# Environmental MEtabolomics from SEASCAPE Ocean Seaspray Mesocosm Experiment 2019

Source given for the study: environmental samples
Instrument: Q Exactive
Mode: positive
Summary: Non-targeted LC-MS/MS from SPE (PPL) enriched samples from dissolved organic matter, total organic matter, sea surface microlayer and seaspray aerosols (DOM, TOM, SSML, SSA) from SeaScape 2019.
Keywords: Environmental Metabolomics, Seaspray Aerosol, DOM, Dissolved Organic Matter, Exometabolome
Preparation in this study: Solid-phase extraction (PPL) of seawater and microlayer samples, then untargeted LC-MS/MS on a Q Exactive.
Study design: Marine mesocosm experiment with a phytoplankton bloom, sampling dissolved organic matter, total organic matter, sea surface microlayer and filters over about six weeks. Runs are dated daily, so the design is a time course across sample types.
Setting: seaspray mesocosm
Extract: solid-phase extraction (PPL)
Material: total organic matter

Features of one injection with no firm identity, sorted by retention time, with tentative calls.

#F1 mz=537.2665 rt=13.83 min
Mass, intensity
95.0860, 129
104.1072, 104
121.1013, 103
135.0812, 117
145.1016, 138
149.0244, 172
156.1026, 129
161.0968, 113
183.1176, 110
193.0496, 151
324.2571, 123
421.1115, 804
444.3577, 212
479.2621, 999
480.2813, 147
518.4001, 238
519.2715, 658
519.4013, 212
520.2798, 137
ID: Ion formula probably C26H42NaO10+. This ion alone may not settle the call.

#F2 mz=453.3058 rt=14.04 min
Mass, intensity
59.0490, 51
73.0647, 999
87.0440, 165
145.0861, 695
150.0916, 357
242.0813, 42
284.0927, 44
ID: Ion formula probably C22H45O9+. This ion alone may not settle the call. Estimated probability 0.73.
Peaks: 59.0490 C3H7O+ | 73.0647 C4H9O+ | 87.0440 C4H7O2+ | 145.0861 C7H13O3+

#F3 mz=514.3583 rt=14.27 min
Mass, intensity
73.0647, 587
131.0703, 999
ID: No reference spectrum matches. Formula candidates: C24H52NO10+, score 0.68. If right, neutral C24H48O10, [M+NH4]+. If C24H52NO10+: peaks explained: 131.0703 C6H11O3+, 73.0647 C4H9O+.

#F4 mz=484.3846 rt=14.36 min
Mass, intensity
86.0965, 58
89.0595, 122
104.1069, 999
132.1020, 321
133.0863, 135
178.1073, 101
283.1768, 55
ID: The ion is C24H54NO8+. This scan alone may not settle the call. Estimated probability 0.95.
Peaks: 89.0595 C4H9O2+ | 133.0863 C6H13O3+ | 178.1073 C7H16NO4+

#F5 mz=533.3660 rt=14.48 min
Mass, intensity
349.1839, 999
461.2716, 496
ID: Likely formula C26H54O9 ([M+Na]+, ion C26H54NaO9+). This ion alone may not settle the call. Estimated probability 0.88.
Peaks: 349.1839 C14H30NaO8+ | 461.2716 C21H42NaO9+ (C5H12 lost)

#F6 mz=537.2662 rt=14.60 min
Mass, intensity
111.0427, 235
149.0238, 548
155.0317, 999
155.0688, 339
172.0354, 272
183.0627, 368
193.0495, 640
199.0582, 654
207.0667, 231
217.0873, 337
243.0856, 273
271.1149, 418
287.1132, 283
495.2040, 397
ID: Likely formula C26H42O10 ([M+Na]+, ion C26H42NaO10+). This ion alone may not settle the call. Estimated probability 0.78.
Peaks: 149.0238 C8H5O3+ | 155.0317 C5H8NaO4+ | 155.0688 C6H12NaO3+ | 183.0627 C7H12NaO4+ | 193.0495 C10H9O4+ | 199.0582 C7H12NaO5+ | 243.0856 C11H15O6+ | 271.1149 C11H20NaO6+ | 287.1132 C13H19O7+

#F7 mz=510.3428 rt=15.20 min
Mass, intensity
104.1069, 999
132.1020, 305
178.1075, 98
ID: Tentatively LDGCC 18:4, CCC=CCC=CCC=CCC=CCCCCC(=O)OCC(O)COC(OCC[N+](C)(C)C)C(=O)[O-] or a related isomer (C28H47NO7, [M+H]+). Likely class: Fatty Acyls. Estimated probability 0.58.
Chance of each structure for C28H47NO7 [M+H]+: LDGCC 18:4, CCC=CCC=CCC=CCC=CCCCCC(=O)OCC(O)COC(OCC[N+](C)(C)C)C(=O)[O-]: 58% | other: 42%
Peaks: 104.1069 C5H14NO+ | 132.1020 C6H14NO2+ | 178.1075 C7H16NO4+

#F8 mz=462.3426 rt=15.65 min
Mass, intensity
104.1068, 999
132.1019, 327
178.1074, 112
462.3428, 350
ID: Tentatively LDGCC 14:0, CCCCCCCCCCCCCC(=O)OCC(O)COC(OCC[N+](C)(C)C)C(=O)[O-] or a related isomer (C24H47NO7, [M+H]+). Estimated probability 0.63.
Chance of each structure for C24H47NO7 [M+H]+: LDGCC 14:0, CCCCCCCCCCCCCC(=O)OCC(O)COC(OCC[N+](C)(C)C)C(=O)[O-]: 63% | other: 37%
Peaks: 104.1068 C5H14NO+ | 132.1019 C6H14NO2+ | 178.1074 C7H16NO4+ | 462.3428 precursor
